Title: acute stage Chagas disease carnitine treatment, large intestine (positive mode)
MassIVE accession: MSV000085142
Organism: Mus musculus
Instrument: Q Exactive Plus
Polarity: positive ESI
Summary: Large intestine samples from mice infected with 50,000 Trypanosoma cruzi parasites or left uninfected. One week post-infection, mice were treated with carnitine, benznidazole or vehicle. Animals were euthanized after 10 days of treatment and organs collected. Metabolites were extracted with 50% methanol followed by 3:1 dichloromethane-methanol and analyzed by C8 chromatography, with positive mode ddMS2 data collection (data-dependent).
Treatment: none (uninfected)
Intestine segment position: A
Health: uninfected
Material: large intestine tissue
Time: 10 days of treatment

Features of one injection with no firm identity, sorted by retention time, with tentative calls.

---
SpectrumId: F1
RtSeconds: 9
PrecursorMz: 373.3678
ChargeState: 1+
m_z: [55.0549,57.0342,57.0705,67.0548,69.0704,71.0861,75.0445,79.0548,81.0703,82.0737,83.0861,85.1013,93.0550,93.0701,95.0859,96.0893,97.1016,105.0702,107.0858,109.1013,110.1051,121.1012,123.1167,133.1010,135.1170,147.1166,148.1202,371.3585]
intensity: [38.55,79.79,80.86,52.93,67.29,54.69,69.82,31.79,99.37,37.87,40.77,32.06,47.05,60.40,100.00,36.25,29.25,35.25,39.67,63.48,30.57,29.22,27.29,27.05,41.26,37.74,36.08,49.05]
annotation: ["C4H7+","C3H5O+","C4H9+","C5H7+","C5H9+","C5H11+","C3H7O2+","C6H7+","C6H9+",null,"C6H11+","C6H13+","C3H9O3+","C7H9+","C7H11+",null,"C7H13+",null,"C8H11+","C8H13+",null,"C9H13+","C9H15+",null,"C10H15+",null,null,null]
Interpretation: A weak lead: MG O-20:0, C23H48O3, [M+H]+. Estimated probability 0.66.

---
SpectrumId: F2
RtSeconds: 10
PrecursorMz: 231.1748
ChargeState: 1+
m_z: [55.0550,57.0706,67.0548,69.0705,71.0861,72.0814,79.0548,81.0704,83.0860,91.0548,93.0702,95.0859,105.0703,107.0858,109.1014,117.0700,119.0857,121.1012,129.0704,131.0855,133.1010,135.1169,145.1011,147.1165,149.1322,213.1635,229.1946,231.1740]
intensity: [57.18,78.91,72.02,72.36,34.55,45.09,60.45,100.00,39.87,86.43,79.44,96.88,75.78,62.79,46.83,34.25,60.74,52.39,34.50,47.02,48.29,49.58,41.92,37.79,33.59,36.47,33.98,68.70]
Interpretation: Precursor loses H2O to 213.1635. Fragments with one fitting formula: 149.1322 C11H17+, 147.1165 C11H15+, 145.1011 C11H13+, 135.1169 C10H15+, 133.1010 C10H13+, 131.0855 C10H11+, 129.0704 C10H9+, 121.1012 C9H13+, 119.0857 C9H11+, 117.0700 C9H9+, 109.1014 C8H13+, 107.0858 C8H11+, 105.0703 C8H9+, 95.0859 C7H11+, 93.0702 C7H9+, 91.0548 C7H7+, 83.0860 C6H11+, 81.0704 C6H9+, 79.0548 C6H7+, 71.0861 C5H11+, 69.0705 C5H9+, 67.0548 C5H7+, 57.0706 C4H9+, 55.0550 C4H7+.

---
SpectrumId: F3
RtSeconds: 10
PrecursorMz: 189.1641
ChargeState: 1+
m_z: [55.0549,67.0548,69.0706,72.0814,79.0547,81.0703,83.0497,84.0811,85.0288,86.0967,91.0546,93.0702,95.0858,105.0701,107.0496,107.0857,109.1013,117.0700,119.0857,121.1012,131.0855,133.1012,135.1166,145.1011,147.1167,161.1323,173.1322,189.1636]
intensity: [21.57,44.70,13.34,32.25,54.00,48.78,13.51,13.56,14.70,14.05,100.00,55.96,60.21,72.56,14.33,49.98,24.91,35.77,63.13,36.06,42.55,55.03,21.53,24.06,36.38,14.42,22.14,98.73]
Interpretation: The ion at 95.0858 would be the monomer if this is a proton-bound dimer. Precursor loses C2H4 to 161.1323, C3H6 to 147.1167, C4H8 to 133.1012, C5H8 to 121.1012. Fragments with one fitting formula: 173.1322 C13H17+, 161.1323 C12H17+, 147.1167 C11H15+, 145.1011 C11H13+, 135.1166 C10H15+, 133.1012 C10H13+, 131.0855 C10H11+, 121.1012 C9H13+, 119.0857 C9H11+, 117.0700 C9H9+, 109.1013 C8H13+, 107.0857 C8H11+, 105.0701 C8H9+, 95.0858 C7H11+, 93.0702 C7H9+, 91.0546 C7H7+, 81.0703 C6H9+, 79.0547 C6H7+, 69.0706 C5H9+, 67.0548 C5H7+, 55.0549 C4H7+.

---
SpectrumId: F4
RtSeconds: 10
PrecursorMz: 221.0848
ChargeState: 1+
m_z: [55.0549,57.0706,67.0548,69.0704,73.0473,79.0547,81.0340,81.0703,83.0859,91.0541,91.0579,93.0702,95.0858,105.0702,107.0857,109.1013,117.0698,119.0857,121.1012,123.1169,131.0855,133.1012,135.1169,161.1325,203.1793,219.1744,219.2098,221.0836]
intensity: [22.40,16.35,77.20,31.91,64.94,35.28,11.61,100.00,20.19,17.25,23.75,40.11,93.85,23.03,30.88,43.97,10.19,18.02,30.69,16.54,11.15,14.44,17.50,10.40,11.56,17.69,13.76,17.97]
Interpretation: Tentative formulas, best first: C9H17O4S+, score 0.49. Fragments with one fitting formula: 133.1012 C10H13+, 131.0855 C10H11+, 123.1169 C9H15+, 119.0857 C9H11+, 117.0698 C9H9+, 109.1013 C8H13+, 107.0857 C8H11+, 105.0702 C8H9+, 95.0858 C7H11+, 93.0702 C7H9+, 91.0541 C7H7+, 83.0859 C6H11+, 81.0703 C6H9+, 79.0547 C6H7+, 69.0704 C5H9+, 67.0548 C5H7+, 57.0706 C4H9+, 55.0549 C4H7+.

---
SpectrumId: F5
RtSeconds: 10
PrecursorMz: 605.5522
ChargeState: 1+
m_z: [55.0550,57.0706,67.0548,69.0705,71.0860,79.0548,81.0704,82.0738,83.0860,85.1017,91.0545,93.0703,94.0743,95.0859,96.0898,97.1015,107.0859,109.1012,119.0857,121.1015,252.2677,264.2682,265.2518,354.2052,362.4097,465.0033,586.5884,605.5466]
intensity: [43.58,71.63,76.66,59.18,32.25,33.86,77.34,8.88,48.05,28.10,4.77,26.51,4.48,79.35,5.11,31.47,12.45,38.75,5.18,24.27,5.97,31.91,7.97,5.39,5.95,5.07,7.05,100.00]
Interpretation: Tentative formulas, best first: C39H73O4+, score 0.61. If C39H73O4+: fragments: 265.2518 C18H33O+, 121.1015 C9H13+, 119.0857 C9H11+, 109.1012 C8H13+, 107.0859 C8H11+, 97.1015 C7H13+, 95.0859 C7H11+, 93.0703 C7H9+, 91.0545 C7H7+, 85.1017 C6H13+, 83.0860 C6H11+, 81.0704 C6H9+, 79.0548 C6H7+, 71.0860 C5H11+, 69.0705 C5H9+, 67.0548 C5H7+, 57.0706 C4H9+, 55.0550 C4H7+.

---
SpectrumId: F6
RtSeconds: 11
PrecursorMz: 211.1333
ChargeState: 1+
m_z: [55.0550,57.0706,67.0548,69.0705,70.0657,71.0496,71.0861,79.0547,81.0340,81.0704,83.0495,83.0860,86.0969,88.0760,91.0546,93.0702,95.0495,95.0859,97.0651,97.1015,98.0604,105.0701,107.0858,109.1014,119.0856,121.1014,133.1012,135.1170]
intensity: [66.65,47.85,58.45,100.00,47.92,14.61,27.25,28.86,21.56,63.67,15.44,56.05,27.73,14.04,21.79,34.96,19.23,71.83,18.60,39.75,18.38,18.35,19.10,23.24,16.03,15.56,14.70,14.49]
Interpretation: Fragments with one fitting formula: 135.1170 C10H15+, 133.1012 C10H13+, 121.1014 C9H13+, 119.0856 C9H11+, 109.1014 C8H13+, 107.0858 C8H11+, 105.0701 C8H9+, 97.1015 C7H13+, 97.0651 C6H9O+, 95.0859 C7H11+, 95.0495 C6H7O+, 93.0702 C7H9+, 91.0546 C7H7+, 88.0760 C4H10NO+, 86.0969 C5H12N+, 83.0860 C6H11+, 83.0495 C5H7O+, 81.0704 C6H9+, 81.0340 C5H5O+, 79.0547 C6H7+, 71.0861 C5H11+, 71.0496 C4H7O+, 69.0705 C5H9+, 67.0548 C5H7+, 57.0706 C4H9+, 55.0550 C4H7+.

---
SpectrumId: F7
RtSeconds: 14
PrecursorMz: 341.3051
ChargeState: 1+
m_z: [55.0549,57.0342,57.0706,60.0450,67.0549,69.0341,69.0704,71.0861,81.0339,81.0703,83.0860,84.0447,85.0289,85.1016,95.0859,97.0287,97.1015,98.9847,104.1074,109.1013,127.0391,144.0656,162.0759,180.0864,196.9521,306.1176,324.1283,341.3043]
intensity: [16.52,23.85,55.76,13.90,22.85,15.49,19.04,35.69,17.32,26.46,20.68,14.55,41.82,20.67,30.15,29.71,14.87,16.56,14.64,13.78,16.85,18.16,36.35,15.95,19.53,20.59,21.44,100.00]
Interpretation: Fragments with one fitting formula: 109.1013 C8H13+, 104.1074 C5H14NO+, 97.1015 C7H13+, 97.0287 C5H5O2+, 95.0859 C7H11+, 85.1016 C6H13+, 85.0289 C4H5O2+, 84.0447 C4H6NO+, 83.0860 C6H11+, 81.0703 C6H9+, 81.0339 C5H5O+, 71.0861 C5H11+, 69.0704 C5H9+, 69.0341 C4H5O+, 67.0549 C5H7+, 60.0450 C2H6NO+, 57.0706 C4H9+, 57.0342 C3H5O+, 55.0549 C4H7+.

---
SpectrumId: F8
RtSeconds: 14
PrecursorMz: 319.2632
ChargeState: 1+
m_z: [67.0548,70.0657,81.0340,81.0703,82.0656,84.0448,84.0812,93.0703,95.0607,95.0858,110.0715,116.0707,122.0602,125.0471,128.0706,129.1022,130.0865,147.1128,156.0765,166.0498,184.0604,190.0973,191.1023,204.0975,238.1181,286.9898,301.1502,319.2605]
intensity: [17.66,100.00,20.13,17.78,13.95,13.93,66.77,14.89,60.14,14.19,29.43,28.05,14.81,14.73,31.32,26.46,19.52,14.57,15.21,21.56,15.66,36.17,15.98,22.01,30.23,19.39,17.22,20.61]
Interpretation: Fragments with one fitting formula: 116.0707 C5H10NO2+, 110.0715 C5H8N3+, 95.0858 C7H11+, 95.0607 C5H7N2+, 93.0703 C7H9+, 84.0812 C5H10N+, 84.0448 C4H6NO+, 82.0656 C5H8N+, 81.0703 C6H9+, 81.0340 C5H5O+, 70.0657 C4H8N+, 67.0548 C5H7+.

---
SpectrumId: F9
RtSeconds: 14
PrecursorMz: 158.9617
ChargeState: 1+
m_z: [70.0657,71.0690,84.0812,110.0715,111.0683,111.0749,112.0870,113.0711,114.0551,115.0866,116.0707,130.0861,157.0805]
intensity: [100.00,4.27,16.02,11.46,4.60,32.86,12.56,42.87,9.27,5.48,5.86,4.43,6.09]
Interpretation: No annotation.

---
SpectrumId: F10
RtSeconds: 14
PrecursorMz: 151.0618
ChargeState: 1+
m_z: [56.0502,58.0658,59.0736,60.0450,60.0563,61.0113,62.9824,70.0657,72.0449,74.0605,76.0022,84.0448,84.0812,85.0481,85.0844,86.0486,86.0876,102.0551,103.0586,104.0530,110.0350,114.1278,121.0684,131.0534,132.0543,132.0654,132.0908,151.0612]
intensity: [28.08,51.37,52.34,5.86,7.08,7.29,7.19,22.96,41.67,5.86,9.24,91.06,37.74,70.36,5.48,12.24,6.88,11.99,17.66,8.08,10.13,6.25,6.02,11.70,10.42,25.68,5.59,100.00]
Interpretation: Ion formula probably C6H7N4O+. A better scan would help confirm this. Some main peaks are unassigned, so the spectrum may be mixed.

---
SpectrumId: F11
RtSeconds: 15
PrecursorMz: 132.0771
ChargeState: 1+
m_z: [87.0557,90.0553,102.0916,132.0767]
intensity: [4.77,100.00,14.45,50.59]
annotation: ["C3H7N2O+","C3H8NO2+",null,"C4H10N3O2+ (precursor)"]
Interpretation: [M+H]+ of C4H9N3O2, probably Creatine, CN(CC(=O)O)C(=N)N. Likely class: Carboxylic acids and derivatives. Estimated probability 0.84.
Structure candidates for C4H9N3O2 [M+H]+, most likely first: Creatine, CN(CC(=O)O)C(=N)N: 0.84; none of these: 0.16

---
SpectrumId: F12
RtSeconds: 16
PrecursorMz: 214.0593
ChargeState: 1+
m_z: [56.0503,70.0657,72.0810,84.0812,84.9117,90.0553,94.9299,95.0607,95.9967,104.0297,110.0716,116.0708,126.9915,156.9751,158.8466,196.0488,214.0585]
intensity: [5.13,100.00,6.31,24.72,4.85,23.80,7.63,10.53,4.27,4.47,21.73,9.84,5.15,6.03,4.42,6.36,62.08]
annotation: ["C3H6N+","C4H8N+","C4H10N+","C5H10N+",null,"C3H8NO2+",null,"C5H7N2+",null,null,"C5H8N3+","C5H10NO2+ (piece *CCCC(N)C(=O)O)","C2H4KN2O2+",null,null,"C6H11KN3O2+","C6H13KN3O3+ (precursor)"]
Interpretation: [M+K]+ of C6H13N3O3, probably Citrulline, NC(=O)NCCCC(N)C(=O)O. Likely class: Carboxylic acids and derivatives. Another ion of the same compound would help confirm this. Estimated probability 0.80.

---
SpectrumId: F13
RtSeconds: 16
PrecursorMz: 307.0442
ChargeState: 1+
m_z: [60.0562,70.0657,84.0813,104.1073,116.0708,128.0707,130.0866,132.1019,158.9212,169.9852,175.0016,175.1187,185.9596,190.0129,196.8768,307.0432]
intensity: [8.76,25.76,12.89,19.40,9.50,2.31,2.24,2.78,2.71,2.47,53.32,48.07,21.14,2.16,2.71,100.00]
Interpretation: Precursor loses C5H8O4 to 175.0016. Fragments with one fitting formula: 116.0708 C5H10NO2+, 104.1073 C5H14NO+, 84.0813 C5H10N+, 70.0657 C4H8N+.

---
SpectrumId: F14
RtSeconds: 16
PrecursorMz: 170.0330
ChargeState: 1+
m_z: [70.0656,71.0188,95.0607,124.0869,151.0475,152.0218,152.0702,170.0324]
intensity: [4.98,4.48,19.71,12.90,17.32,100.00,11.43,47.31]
annotation: ["C4H8N+",null,null,null,null,"C4H7KN3O+",null,"C4H9KN3O2+ (precursor)"]
Interpretation: [M+K]+ of C4H9N3O2, probably Creatine, CN(CC(=O)O)C(=N)N. Likely class: Carboxylic acids and derivatives. Another ion of the same compound would help confirm this. Estimated probability 0.79.

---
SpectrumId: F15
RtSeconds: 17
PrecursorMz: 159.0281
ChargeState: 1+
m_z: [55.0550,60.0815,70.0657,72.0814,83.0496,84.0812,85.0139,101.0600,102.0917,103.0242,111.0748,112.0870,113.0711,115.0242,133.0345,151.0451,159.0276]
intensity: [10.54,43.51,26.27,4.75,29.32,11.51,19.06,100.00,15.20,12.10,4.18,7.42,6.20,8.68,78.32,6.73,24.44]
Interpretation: Fragments with one fitting formula: 83.0496 C5H7O+, 55.0550 C4H7+.

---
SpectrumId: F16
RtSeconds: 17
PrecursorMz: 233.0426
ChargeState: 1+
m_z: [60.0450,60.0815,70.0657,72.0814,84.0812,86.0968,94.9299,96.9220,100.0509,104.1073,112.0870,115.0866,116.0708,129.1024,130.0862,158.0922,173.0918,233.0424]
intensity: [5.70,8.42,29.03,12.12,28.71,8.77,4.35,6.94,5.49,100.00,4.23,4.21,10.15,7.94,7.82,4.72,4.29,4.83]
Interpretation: Fragments with one fitting formula: 116.0708 C5H10NO2+, 84.0812 C5H10N+, 72.0814 C4H10N+, 70.0657 C4H8N+, 60.0450 C2H6NO+.

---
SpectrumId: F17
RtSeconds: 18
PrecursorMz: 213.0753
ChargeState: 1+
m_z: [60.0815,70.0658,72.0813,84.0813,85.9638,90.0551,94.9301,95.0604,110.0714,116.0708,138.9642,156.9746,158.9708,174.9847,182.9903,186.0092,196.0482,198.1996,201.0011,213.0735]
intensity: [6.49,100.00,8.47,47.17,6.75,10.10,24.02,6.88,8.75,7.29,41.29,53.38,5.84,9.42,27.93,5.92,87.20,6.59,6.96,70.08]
annotation: ["C3H10N+","C4H8N+","C4H10N+","C5H10N+",null,"C3H8NO2+",null,"C5H7N2+","C5H8N3+","C5H10NO2+",null,null,null,null,null,null,"C6H11KN3O2+",null,null,"C6H14KN4O2+ (precursor)"]
Interpretation: Tentatively Arginine, NC(N)=NCCCC(N)C(=O)O (C6H14N4O2, [M+K]+). Likely class: Carboxylic acids and derivatives. Another ion of the same compound would help confirm this. Estimated probability 0.63.

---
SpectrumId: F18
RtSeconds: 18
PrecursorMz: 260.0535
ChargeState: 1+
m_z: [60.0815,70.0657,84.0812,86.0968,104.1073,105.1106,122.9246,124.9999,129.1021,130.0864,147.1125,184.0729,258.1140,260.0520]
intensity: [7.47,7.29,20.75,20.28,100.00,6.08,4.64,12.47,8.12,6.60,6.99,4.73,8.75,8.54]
annotation: ["C3H10N+","C4H8N+","C5H10N+","C5H12N+","C5H14NO+",null,null,"C2H6O4P+",null,"C6H12NO2+",null,null,null,"C6H15NO8P+ (precursor)"]
Interpretation: Ion formula probably C6H15NO8P+. The call may need more than this one scan. Estimated probability 0.61.
Structure candidates for C6H14NO8P [M+H]+, most likely first: glycero-3-phosphoserine, NC(COP(=O)(O)OCC(O)CO)C(=O)O: 0.39; none of these: 0.61

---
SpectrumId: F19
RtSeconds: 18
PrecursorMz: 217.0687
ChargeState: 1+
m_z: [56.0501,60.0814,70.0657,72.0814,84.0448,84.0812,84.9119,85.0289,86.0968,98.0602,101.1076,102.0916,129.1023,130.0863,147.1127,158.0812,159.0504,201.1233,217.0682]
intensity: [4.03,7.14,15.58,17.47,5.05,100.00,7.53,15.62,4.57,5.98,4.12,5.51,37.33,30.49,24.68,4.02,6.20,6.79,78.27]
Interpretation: Fragments with one fitting formula: 84.0448 C4H6NO+, 70.0657 C4H8N+.
